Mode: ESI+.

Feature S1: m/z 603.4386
#1 105.0695|18 "C8H9+"
#2 107.0854|15 "C8H11+"
#3 109.1016|100 "C8H13+"
#4 119.0865|30 "C9H11+"
#5 121.1018|15 "C9H13+"
#6 131.0881|14
#7 133.1017|21 "C10H13+"
#8 137.0977|25 "C9H13O+"
#9 145.1021|38 "C11H13+"
#10 157.1029|20 "C12H13+"
#11 159.1167|19 "C12H15+"
#12 209.1319|14 "C16H17+"
#13 211.1489|17 "C16H19+"
#14 351.2698|19 "C25H35O+"
ID: Tentative composition C40H59O4+. Likely class: Prenol lipids. Confidence 0.89. Observed at 418 s.

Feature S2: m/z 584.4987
#1 93.0641|2
#2 196.1745|5
#3 254.2078|2
#4 304.2684|21 "C20H34NO+"
#5 305.2579|2
#6 306.2815|100 "C20H36NO+"
#7 307.2853|17
#8 308.2828|5
#9 324.2938|9 "C20H38NO2+"
#10 325.2939|5 "C24H37+"
#11 372.7055|2
ID: Likely formula C38H65NO3 ([M+H]+, ion C38H66NO3+). Confidence 0.82. Observed at 529 s.
Ranked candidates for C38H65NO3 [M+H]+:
- 11% CCC=CCC=CCC=CCCCCCCCC(=O)NCCOC(=O)CCCCCCCC=CCC=CCCCCC (in silico)
- 89% not listed

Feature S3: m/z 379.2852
#1 91.0536|12 "C7H7+"
#2 93.0697|11 "C7H9+"
#3 105.0688|25 "C8H9+"
#4 107.0856|57 "C8H11+"
#5 119.0823|9
#6 121.0650|12 "C8H9O+"
#7 123.0452|5 "C7H7O2+"
#8 133.1014|100 "C10H13+"
#9 134.1046|14
#10 135.1155|14 "C10H15+"
#11 137.0624|6
#12 161.0963|55 "C11H13O+"
#13 179.1073|42 "C11H15O2+"
#14 180.1110|7
ID: Likely formula C23H38O4 ([M+H]+, ion C23H39O4+). Confidence 0.81. Observed at 434 s.
Ranked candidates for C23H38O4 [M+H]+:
- 19% CCCCCCCCCCCC(=O)OC1CC(C)(C)C2=CC(=O)OC2(C)C1 (in silico)
- 81% not listed

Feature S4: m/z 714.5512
#1 245.2270|2
#2 250.2531|12 "C17H32N+"
#3 251.2588|3
#4 262.2542|100 "C18H32N+"
#5 263.2569|24
#6 264.2621|3
#7 272.2582|3
#8 280.2633|15 "C18H34NO+"
#9 281.2680|3
#10 516.4737|7
#11 517.4790|3
#12 518.4948|2
#13 534.4863|2
ID: A weak lead: HexCer 34:2;O3, C40H75NO9, [M+H]+. Confidence 0.53. Observed at 488 s.

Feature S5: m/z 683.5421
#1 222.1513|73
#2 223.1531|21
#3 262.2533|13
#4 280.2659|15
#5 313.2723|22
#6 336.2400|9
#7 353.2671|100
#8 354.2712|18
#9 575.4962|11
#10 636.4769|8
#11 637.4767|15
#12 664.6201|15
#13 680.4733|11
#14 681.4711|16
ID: Tentative composition C38H76NaO8+. This scan alone may not settle the call. Observed at 402 s.

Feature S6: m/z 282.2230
#1 134.0968|47 "C9H12N+"
#2 135.1013|4
#3 210.1302|6 "C15H16N+ (loss of C5H12)"
#4 211.1357|7
#5 212.1420|1
#6 224.1474|1
#7 282.2236|100 "C20H28N+ precursor"
ID: [M+H]+ of C20H27N; best candidate, uncertain: N-phenyl-4-(2,4,4-trimethylpentan-2-yl)aniline, CC(C)(C)CC(C)(C)c1ccc(Nc2ccccc2)cc1. Likely class: Benzene and substituted derivatives. Confidence 0.57. Observed at 422 s.
Ranked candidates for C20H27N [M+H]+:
- 57% N-phenyl-4-(2,4,4-trimethylpentan-2-yl)aniline, CC(C)(C)CC(C)(C)c1ccc(Nc2ccccc2)cc1
- 10% DBDPA, CC(C)(C)c1ccc(Nc2ccc(C(C)(C)C)cc2)cc1
- 6% 4-(2-methylheptan-2-yl)-N-phenylaniline, CCCCCC(C)(C)c1ccc(Nc2ccccc2)cc1
- 27% not listed

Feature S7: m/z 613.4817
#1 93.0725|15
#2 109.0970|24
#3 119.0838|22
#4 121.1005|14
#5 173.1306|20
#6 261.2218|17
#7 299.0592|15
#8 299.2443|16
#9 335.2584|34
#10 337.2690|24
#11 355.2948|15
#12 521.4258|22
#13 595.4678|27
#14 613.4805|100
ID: Likely formula C39H64O5 ([M+H]+, ion C39H65O5+). Observed at 496 s.

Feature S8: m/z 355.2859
#1 91.0522|23
#2 93.0696|23 "C7H9+"
#3 95.0847|85 "C7H11+"
#4 105.0705|18 "C8H9+"
#5 107.0850|25 "C8H11+"
#6 109.1018|35 "C8H13+"
#7 119.0862|26 "C9H11+"
#8 121.1012|27 "C9H13+"
#9 123.1175|20 "C9H15+"
#10 133.1028|32 "C10H13+"
#11 245.2273|50 "C18H29+"
#12 263.2377|100 "C18H31O+ (loss of C3H8O3)"
#13 264.2401|21
#14 337.2753|40 "C21H37O3+ (loss of H2O)"
ID: Likely formula C21H38O4 ([M+H]+, ion C21H39O4+). Confidence 0.88. Observed at 380 s.

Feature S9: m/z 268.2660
#1 97.1039|4
#2 100.1090|2
#3 111.1128|2
#4 226.2539|100 "C15H32N+ (loss of C2H2O)"
#5 227.2548|13
#6 268.2640|17 "C17H34NO+ precursor"
ID: Tentative composition C17H34NO+. This scan alone may not settle the call. Confidence 0.80. Observed at 382 s.

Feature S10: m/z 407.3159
#1 91.0553|8 "C7H7+"
#2 93.0702|12 "C7H9+"
#3 95.0479|8 "C6H7O+"
#4 105.0711|13 "C8H9+"
#5 107.0859|61 "C8H11+"
#6 121.0680|16
#7 133.1010|100 "C10H13+"
#8 134.1042|16
#9 135.1172|21 "C10H15+"
#10 151.1094|8
#11 161.0983|58 "C11H13O+"
#12 162.1010|8
#13 179.1079|89 "C11H15O2+"
#14 180.1127|8
ID: Likely formula C25H42O4 ([M+H]+, ion C25H43O4+). Confidence 0.90. Observed at 467 s.
Ranked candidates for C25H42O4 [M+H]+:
- 21% CCCCCCCCCCCCCC(=O)OC1CC(C)(C)C2=CC(=O)OC2(C)C1 (in silico)
- 79% not listed

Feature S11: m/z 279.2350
#1 91.0524|16
#2 93.0686|20 "C7H9+"
#3 95.0841|100 "C7H11+"
#4 96.0888|7
#5 105.0704|12 "C8H9+"
#6 107.0866|15 "C8H11+"
#7 109.1019|45 "C8H13+"
#8 119.0870|6 "C9H11+"
#9 121.1029|18 "C9H13+"
#10 123.1160|17 "C9H15+"
#11 131.0834|9
#12 145.0985|6
#13 243.2118|8 "C18H27+ (loss of 2 H2O)"
#14 279.2338|18 "C18H31O2+ precursor"
ID: Tentative composition C18H31O2+. Confidence 0.80. Observed at 385 s.

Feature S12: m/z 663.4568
#1 327.0676|9
#2 383.1444|26 "C22H24O4P+"
#3 439.2008|67 "C26H32O4P+"
#4 440.2058|12
#5 495.2640|100 "C30H40O4P+"
#6 496.2654|30
#7 497.2675|17
#8 551.3297|65 "C34H48O4P+"
#9 552.3297|17
#10 553.3143|5
#11 607.3865|16 "C38H56O4P+ (loss of C4H8)"
#12 608.4138|7
ID: [M+H]+ of C42H63O4P, probably Tris(2,4-di-tert-butylphenyl)phosphate, CC(C)(C)c1ccc(OP(=O)(Oc2ccc(C(C)(C)C)cc2C(C)(C)C)Oc2ccc(C(C)(C)C)cc2C(C)(C)C)c(C(C)(C)C)c1. Likely class: Organic phosphoric acids and derivatives. Confidence 0.83. Observed at 563 s.
Ranked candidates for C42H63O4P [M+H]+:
- 83% Tris(2,4-di-tert-butylphenyl)phosphate, CC(C)(C)c1ccc(OP(=O)(Oc2ccc(C(C)(C)C)cc2C(C)(C)C)Oc2ccc(C(C)(C)C)cc2C(C)(C)C)c(C(C)(C)C)c1
- 17% not listed

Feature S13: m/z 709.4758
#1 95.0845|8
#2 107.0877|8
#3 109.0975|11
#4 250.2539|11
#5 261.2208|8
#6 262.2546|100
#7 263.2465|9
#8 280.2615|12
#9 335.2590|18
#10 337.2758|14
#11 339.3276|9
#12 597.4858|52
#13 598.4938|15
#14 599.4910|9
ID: Tentative composition C40H70O8P+. This scan alone may not settle the call. Some main peaks are unassigned, so the spectrum may be mixed. Observed at 490 s.

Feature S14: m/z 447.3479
#1 105.0700|3
#2 119.0851|4 "C9H11+"
#3 131.0844|3
#4 133.1016|4
#5 135.1113|3
#6 159.1178|6 "C12H15+"
#7 161.0970|7 "C11H13O+"
#8 163.0754|4 "C10H11O2+"
#9 173.1320|5 "C13H17+"
#10 177.1186|4
#11 201.1262|6 "C14H17O+"
#12 219.1385|100 "C14H19O2+"
#13 220.1422|18
#14 447.3454|19 "C28H47O4+ precursor"
ID: Tentative composition C28H47O4+. Confidence 0.81. Observed at 491 s.

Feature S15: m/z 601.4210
#1 105.0706|42 "C8H9+"
#2 107.0859|40 "C8H11+"
#3 109.1007|100 "C8H13+"
#4 119.0843|58 "C9H11+"
#5 133.1003|44 "C10H13+"
#6 145.1010|50 "C11H13+"
#7 157.1022|62 "C12H13+"
#8 159.1125|49
#9 171.1158|37 "C13H15+"
#10 197.1347|45 "C15H17+"
#11 209.1333|57 "C16H17+"
#12 211.1474|38 "C16H19+"
#13 221.1497|55
#14 223.1490|40 "C17H19+"
ID: Tentative composition C40H57O4+. Confidence 0.83. Observed at 443 s.

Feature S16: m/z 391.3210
#1 93.0700|16 "C7H9+"
#2 95.0467|7
#3 105.0682|18
#4 107.0849|30 "C8H11+"
#5 108.0876|7
#6 117.0709|9 "C9H9+"
#7 121.1008|25 "C9H13+"
#8 130.0759|14
#9 135.1182|20 "C10H15+"
#10 145.1014|49 "C11H13+"
#11 146.1054|6
#12 163.1124|100 "C11H15O+"
#13 164.1149|20
#14 177.0896|7
ID: Tentative composition C25H43O3+. Confidence 0.67. Observed at 458 s.

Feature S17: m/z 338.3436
#1 93.0704|32 "C7H9+"
#2 95.0856|52 "C7H11+"
#3 97.0967|48
#4 100.0744|36 "C5H10NO+"
#5 107.0866|53 "C8H11+"
#6 111.0861|29
#7 114.0912|23 "C6H12NO+"
#8 121.1023|37 "C9H13+"
#9 125.0973|20 "C8H13O+"
#10 135.1188|31 "C10H15+"
#11 296.3320|52 "C20H42N+ (loss of C2H2O)"
#12 303.3072|66 "C22H39+ (loss of H2O + NH3)"
#13 321.3163|55 "C22H41O+ (loss of NH3)"
#14 338.3437|100 "C22H44NO+ precursor"
ID: A weak lead: FA 22:1 amide, C22H43NO, [M+H]+. Confidence 0.61. Observed at 479 s.

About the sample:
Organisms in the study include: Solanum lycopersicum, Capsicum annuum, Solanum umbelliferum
Acquired on: micrOTOF-Q II
Preparation in this study: Tissue extracted in 2:2:1 ethyl acetate:methanol:water with bead beating, dried, resuspended in 9:1 methanol:water; Agilent 1290 UHPLC, C18 Kinetex column, Bruker QTOF ESI positive, DDA.
Sample metadata: material: fruit; extract: ethyl acetate:methanol:water 2:2:1
Study: 3D Nightshades MTQ
Accession: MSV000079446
